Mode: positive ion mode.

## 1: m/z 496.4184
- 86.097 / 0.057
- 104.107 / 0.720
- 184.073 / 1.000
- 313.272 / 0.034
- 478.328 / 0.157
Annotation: Low-mass fragments fit 104.107 C5H14NO+, 86.097 C5H12N+. Often a marker: 104.107 (choline); isomers are possible. The spectrum may be mixed. RT 3.0 min. Energy setting: 25.

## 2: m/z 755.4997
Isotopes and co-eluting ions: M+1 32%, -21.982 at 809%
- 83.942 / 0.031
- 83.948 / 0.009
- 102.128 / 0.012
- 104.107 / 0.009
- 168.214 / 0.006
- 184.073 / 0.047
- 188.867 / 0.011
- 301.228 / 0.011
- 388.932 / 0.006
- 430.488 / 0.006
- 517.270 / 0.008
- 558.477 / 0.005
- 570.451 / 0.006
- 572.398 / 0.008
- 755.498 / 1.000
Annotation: Low-mass fragments fit 104.107 C5H14NO+, 102.128 C6H16N+. Often a marker: 104.107 (choline); isomers are possible. RT 3.2 min. Energy setting: 25.

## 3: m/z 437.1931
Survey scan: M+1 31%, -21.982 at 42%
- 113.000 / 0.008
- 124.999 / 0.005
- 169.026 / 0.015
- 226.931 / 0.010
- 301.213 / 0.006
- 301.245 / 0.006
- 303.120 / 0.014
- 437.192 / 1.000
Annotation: Tentative composition C24H30NaO6+. This scan alone may not settle the call. RT 3.1 min. Energy setting: 25.

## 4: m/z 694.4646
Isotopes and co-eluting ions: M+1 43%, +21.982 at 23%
- 184.073 / 1.000 C5H15NO4P+
Annotation: Likely the lipid PC 27:1;O2 (C35H68NO10P, [M+H]+). RT 3.1 min. Energy setting: 25.

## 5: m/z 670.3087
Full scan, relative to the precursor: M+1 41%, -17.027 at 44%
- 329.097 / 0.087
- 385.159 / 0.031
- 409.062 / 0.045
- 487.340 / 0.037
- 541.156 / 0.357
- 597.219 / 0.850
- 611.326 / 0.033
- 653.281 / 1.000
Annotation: No confident match or formula. RT 3.2 min. Energy setting: 25.

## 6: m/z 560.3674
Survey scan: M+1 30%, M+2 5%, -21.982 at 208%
- 86.097 / 0.084 C5H12N+
- 104.107 / 0.775 C5H14NO+
- 146.981 / 0.098 C2H5NaO4P+
- 355.320 / 0.059
- 501.294 / 1.000 C24H47NaO7P+ loss of C3H9N
- 560.368 / 0.282 C27H56NNaO7P+ (precursor)
Annotation: Likely formula C27H56NO7P ([M+Na]+, ion C27H56NNaO7P+). Class: Glycerophospholipids. RT 3.3 min. Energy setting: 25.

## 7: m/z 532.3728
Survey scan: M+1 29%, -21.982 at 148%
- 86.097 / 0.099 C5H12N+
- 104.107 / 0.538 C5H14NO+
- 473.300 / 1.000 C23H47NaO6P+ loss of C3H9N
- 532.374 / 0.298 C26H56NNaO6P+ (precursor)
Annotation: Likely the lipid PC O-18:0 (C26H56NO6P, [M+Na]+). RT 3.2 min. Energy setting: 25.

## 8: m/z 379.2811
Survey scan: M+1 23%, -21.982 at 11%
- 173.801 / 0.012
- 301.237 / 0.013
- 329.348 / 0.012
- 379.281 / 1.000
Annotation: Tentative composition C21H40NaO4+. RT 3.2 min. Energy setting: 25.

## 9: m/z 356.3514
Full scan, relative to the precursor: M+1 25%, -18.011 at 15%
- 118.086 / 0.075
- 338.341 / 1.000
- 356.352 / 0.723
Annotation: Tentative composition C22H46NO2+. RT 3.2 min. Energy setting: 25.

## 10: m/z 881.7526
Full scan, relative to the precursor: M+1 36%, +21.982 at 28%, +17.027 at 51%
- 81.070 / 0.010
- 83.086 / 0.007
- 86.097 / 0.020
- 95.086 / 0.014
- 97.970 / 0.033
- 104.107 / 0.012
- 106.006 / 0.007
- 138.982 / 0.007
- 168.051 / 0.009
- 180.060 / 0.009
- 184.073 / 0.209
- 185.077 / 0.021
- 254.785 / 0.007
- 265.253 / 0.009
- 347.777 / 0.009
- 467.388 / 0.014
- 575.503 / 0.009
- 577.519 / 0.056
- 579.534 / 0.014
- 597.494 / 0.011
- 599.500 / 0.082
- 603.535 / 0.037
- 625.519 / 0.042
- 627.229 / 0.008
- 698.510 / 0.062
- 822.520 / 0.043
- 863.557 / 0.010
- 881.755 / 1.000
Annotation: Low-mass fragments fit 104.107 C5H14NO+, 95.086 C7H11+, 86.097 C5H12N+. RT 3.3 min. Energy setting: 25.

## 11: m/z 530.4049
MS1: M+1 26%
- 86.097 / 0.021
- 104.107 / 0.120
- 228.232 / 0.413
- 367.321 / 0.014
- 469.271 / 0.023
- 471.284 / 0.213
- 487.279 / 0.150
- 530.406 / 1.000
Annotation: Low-mass fragments fit 104.107 C5H14NO+, 86.097 C5H12N+. Often a marker: 104.107 (choline); isomers are possible. RT 3.1 min. Energy setting: 25.

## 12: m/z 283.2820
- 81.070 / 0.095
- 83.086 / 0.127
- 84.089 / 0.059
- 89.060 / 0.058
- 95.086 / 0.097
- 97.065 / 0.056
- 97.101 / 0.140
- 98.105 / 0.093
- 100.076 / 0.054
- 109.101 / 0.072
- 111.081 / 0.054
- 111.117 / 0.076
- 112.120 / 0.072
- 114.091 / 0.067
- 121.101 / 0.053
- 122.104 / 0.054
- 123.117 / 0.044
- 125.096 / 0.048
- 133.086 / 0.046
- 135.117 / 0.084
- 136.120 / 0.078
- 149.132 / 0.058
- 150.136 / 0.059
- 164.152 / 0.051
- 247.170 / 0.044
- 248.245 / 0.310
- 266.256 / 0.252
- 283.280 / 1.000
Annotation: The ion is C18H36NO+. The selected precursor is its M+1 isotope peak. RT 3.0 min. Energy setting: 25.

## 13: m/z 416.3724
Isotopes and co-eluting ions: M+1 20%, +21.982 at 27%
- 88.076 / 0.028
- 114.091 / 0.033 C6H12NO+
- 119.085 / 0.202 C9H11+
- 120.089 / 0.103
- 132.102 / 0.726 C6H14NO2+
- 150.112 / 0.026
- 152.054 / 0.029
- 311.293 / 0.558
- 314.209 / 0.082
- 332.218 / 0.058
- 416.373 / 1.000 C24H50NO4+ (precursor)
Annotation: [M+H]+ of C24H49NO4; a weak lead is CCCCCCCCCCCCCCCCCC(=O)OCCN(CCO)CCO or something close to it. Class: Fatty Acyls. This scan alone may not settle the call. RT 3.2 min. Energy setting: 25.
Ranked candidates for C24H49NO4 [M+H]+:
  0.62 CCCCCCCCCCCCCCCCCC(=O)OCCN(CCO)CCO
  0.38 something else

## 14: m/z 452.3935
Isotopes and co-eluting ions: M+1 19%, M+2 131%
- 83.086 / 0.048 C6H11+
- 85.029 / 0.118 C4H5O2+
- 85.102 / 0.112 C6H13+
- 89.016 / 0.037
- 89.060 / 1.000
- 97.102 / 0.049 C7H13+
- 110.940 / 0.039
- 120.081 / 0.062
- 133.086 / 0.777
- 151.096 / 0.059 C6H15O4+
- 166.086 / 0.108
- 177.111 / 0.187
- 184.074 / 0.040
- 195.121 / 0.051
- 204.223 / 0.036
- 227.142 / 0.046
- 227.164 / 0.080 C13H23O3+
- 239.148 / 0.558 C10H23O6+
- 280.299 / 0.215
- 285.280 / 0.051
- 298.311 / 0.132
- 301.240 / 0.048
- 311.258 / 0.089
- 393.297 / 0.066
- 434.304 / 0.056
- 435.368 / 0.332 C24H51O6+ loss of NH3
Annotation: Likely CCCCCCCCCCCCCCOCCOCCOCCOCCOCCO or a close isomer (C24H50O6, [M+NH4]+). Class: Organooxygen compounds. RT 3.0 min. Energy setting: 25.
Ranked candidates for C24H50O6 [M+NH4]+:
  0.71 CCCCCCCCCCCCCCOCCOCCOCCOCCOCCO
  0.29 something else

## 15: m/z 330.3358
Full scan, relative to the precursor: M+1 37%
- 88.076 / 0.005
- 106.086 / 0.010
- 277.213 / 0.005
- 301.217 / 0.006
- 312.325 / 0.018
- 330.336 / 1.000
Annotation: The ion is C20H44NO2+. RT 3.1 min. Energy setting: 25.

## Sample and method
Mass spectrometer: Thermo Q Exactive Plus Orbitrap
Sample metadata: run type: pooled QC; method: positive mode, reversed phase C18; chromatography: Reversed phase; ACQUITY UPLC CSH C18 (100 x 2.1mm,1.7um); material: Liver
Project: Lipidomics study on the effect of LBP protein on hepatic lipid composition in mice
